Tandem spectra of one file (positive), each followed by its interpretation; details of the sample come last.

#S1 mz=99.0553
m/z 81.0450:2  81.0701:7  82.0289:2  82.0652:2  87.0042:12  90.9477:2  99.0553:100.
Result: C4H7N2O+; most likely C4H6N2O as [M+H]+. No structure assigned. tR 191 s.

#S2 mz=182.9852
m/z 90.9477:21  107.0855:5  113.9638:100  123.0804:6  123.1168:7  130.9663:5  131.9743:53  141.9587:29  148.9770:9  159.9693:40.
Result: Reads as inorganic or metal-containing ion. (p = 0.80). tR 196 s.

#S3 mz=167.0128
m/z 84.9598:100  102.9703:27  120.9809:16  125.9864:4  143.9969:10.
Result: Reads as inorganic or metal-containing ion. (p = 0.80). tR 196 s.

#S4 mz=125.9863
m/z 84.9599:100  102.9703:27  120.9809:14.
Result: Likely calcium adduct ion: CaC3H4NO2+. (p = 0.65). tR 193 s.

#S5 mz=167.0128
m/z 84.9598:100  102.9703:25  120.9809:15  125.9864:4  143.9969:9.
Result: Reads as inorganic or metal-containing ion. (p = 0.80). tR 190 s.

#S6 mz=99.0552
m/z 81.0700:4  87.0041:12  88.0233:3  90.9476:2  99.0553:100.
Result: Composition C4H7N2O+; not identified further. This scan alone may not settle the call. tR 197 s.

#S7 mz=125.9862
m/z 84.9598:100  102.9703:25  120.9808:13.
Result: Likely calcium adduct ion: CaC3H4NO2+. (p = 0.65). tR 198 s.

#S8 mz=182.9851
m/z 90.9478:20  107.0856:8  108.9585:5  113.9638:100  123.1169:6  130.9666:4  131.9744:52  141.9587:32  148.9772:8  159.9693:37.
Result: Reads as inorganic or metal-containing ion. (p = 0.80). tR 189 s.

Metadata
Sample origin: Homo sapiens
MS platform: Q Exactive
Preparation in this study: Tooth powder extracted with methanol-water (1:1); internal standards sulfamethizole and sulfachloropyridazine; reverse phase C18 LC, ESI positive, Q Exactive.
This injection: method: C18 reverse phase, ESI positive, Q Exactive; clinical group: no disease reported; extract: methanol-water (1:1); material: tooth powder
Project: phase2 1000 teeth
Accession: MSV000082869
